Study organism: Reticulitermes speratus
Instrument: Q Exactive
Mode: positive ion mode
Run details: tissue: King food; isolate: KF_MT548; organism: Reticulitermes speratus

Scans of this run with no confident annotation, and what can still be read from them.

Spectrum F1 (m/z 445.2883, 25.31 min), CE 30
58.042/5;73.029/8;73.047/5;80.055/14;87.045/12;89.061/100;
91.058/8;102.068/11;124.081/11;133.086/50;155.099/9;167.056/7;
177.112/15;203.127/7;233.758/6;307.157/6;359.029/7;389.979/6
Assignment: No annotation.

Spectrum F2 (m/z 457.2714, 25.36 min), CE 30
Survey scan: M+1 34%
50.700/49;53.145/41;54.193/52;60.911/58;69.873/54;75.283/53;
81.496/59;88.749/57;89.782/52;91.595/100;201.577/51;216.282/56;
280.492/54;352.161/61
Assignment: Composition C26H42KO4+; not identified further. Another ion of the same compound would help confirm this. Much of the strong signal is not assigned to this ion.

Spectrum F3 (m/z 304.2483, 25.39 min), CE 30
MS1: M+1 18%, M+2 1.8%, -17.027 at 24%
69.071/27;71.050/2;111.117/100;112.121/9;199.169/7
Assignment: Likely 2,2,4-Trimethyl-1,3-pentadienol diisobutyrate, CC(C)C(=O)OCC(C)(C)C(OC(=O)C(C)C)C(C)C (C16H30O4, [M+NH4]+). Class: Carboxylic acids and derivatives. Estimated probability 0.87.
Possible structures for C16H30O4 [M+NH4]+ (probability): 2,2,4-Trimethyl-1,3-pentadienol diisobutyrate, CC(C)C(=O)OCC(C)(C)C(OC(=O)C(C)C)C(C)C (0.87); (3-butanoyloxy-2,2,4-trimethylpentyl) butanoate, CCCC(=O)OCC(C)(C)C(OC(=O)CCC)C(C)C (0.04); something else (0.09)
Assigned peaks: m/z 199.169 C12H23O2+; m/z 111.117 C8H15+; m/z 69.071 C5H9+

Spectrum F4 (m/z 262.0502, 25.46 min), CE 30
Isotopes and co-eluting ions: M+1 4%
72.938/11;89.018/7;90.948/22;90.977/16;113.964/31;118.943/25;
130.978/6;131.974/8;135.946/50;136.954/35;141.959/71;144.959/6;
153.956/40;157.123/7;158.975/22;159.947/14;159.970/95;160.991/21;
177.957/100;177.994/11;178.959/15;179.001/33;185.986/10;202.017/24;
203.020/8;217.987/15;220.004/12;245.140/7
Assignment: Reads as inorganic or metal-containing ion. Estimated probability 0.80.

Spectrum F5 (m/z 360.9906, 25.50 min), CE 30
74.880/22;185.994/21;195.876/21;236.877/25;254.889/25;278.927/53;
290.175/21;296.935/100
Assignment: Reads as inorganic or metal-containing ion. Estimated probability 0.80.

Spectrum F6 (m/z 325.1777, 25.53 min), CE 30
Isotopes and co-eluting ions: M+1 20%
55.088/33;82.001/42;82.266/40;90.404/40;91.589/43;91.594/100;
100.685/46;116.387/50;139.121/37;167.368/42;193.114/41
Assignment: Composition C16H30KO4+; not identified further. Another ion of the same compound would help confirm this. Much of the strong signal is not assigned to this ion.

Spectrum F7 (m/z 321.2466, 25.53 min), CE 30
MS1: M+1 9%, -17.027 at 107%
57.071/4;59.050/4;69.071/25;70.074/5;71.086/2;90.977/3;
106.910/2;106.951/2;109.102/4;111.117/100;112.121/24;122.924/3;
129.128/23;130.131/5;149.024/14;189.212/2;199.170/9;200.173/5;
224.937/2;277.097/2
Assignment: Ion C16H34NO5+, likely [M+NH4]+ of C16H30O5; structure open. The selected precursor is its M+1 isotope peak. Estimated probability 0.89.

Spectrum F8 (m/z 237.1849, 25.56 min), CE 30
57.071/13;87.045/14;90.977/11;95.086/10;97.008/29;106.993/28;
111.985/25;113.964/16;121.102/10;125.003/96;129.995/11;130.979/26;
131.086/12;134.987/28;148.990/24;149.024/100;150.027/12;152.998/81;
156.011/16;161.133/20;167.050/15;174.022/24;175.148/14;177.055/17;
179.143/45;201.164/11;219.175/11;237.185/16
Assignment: Best ion formula, uncertain: C15H25O2+. The call may need more than this one scan. Much of the strong signal is not assigned to this ion. The spectrum may be mixed.
